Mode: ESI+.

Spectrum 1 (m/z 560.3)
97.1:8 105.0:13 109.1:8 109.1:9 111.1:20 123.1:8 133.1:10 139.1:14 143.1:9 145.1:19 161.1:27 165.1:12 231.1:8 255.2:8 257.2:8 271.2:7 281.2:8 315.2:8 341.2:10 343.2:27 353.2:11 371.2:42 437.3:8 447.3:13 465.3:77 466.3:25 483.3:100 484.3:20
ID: Ion formula probably C31H46NO8+. RT = 3.7 min

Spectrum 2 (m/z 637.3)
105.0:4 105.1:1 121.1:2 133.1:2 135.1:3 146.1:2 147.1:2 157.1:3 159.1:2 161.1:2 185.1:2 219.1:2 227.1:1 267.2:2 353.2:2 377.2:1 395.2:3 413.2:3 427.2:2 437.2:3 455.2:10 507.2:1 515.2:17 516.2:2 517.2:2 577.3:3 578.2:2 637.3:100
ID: Ion formula probably C33H42NaO11+. RT = 3.7 min.
Structure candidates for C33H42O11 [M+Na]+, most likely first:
Taxchinin A, C=C1C(O)CC(OC(C)=O)C2(C)C(OC(C)=O)C(OC(=O)c3ccccc3)C3=C(C)C(O)CC3(C(C)(C)O)C(OC(C)=O)C12, p=0.19
something else, p=0.81

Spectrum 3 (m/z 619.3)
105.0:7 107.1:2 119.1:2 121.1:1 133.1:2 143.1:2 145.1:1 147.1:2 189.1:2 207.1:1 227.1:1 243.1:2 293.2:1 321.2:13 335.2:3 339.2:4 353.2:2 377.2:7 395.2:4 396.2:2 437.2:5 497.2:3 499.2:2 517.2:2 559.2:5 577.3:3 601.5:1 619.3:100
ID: Ion formula probably C33H40NaO10+. A better scan would help confirm this. RT = 4.0 min

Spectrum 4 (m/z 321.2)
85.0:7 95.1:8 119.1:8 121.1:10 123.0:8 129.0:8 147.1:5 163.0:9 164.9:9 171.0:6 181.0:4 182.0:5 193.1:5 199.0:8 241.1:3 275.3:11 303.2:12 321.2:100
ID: Ion formula probably C20H33O3+. RT = 4.1 min

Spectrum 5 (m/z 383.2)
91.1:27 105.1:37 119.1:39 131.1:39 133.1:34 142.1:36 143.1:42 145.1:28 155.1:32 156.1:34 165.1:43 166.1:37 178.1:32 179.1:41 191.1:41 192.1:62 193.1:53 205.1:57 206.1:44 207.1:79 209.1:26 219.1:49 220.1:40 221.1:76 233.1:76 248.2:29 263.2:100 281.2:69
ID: Ion formula probably C22H32NaO4+. A better scan would help confirm this. RT = 4.2 min.
Structure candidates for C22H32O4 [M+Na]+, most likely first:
C=CC1(C)CC2=CCC3C(C)(C(=O)O)CCCC3(C)C2CC1OC(C)=O, p=0.30
something else, p=0.70

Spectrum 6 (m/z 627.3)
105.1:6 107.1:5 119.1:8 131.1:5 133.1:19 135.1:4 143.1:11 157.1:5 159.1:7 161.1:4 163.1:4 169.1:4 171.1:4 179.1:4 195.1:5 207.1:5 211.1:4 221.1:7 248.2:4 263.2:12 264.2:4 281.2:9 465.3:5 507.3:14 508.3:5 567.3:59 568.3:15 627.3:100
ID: Tentatively C=C1C(OC(C)=O)CCC2(C)C(OC(C)=O)C(OC(C)=O)C3=C(C)CC(OC(=O)C(C)CC)C(C(OC(C)=O)C12)C3(C)C (C33H48O10, [M+Na]+). RT = 4.3 min.
Structure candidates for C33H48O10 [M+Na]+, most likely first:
C=C1C(OC(C)=O)CCC2(C)C(OC(C)=O)C(OC(C)=O)C3=C(C)CC(OC(=O)C(C)CC)C(C(OC(C)=O)C12)C3(C)C, p=0.55
something else, p=0.45

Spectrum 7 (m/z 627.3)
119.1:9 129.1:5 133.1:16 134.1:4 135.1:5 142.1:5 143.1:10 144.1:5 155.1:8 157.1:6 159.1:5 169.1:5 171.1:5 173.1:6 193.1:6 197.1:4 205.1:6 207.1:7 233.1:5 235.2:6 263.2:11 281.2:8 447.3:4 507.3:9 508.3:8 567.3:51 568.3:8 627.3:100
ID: [M+Na]+ of C33H48O10, probably C=C1C(OC(C)=O)CCC2(C)C(OC(C)=O)C(OC(C)=O)C3=C(C)CC(OC(=O)C(C)CC)C(C(OC(C)=O)C12)C3(C)C. RT = 4.8 min.
Structure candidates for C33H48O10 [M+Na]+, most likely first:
C=C1C(OC(C)=O)CCC2(C)C(OC(C)=O)C(OC(C)=O)C3=C(C)CC(OC(=O)C(C)CC)C(C(OC(C)=O)C12)C3(C)C, p=0.79
something else, p=0.21

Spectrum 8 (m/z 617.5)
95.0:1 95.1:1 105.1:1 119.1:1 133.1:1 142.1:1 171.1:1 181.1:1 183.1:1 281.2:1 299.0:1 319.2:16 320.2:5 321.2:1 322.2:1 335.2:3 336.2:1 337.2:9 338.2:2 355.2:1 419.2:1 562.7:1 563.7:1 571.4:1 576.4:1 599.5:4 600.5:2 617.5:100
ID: Ion formula probably C36H66NaO6+. RT = 5.2 min

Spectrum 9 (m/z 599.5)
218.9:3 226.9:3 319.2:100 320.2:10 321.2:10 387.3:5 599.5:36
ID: Likely formula C36H64O5 ([M+Na]+, ion C36H64NaO5+). RT = 5.8 min

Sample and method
MS platform: Maxis II HD Bruker q-TOF
Run type: standard
Dataset: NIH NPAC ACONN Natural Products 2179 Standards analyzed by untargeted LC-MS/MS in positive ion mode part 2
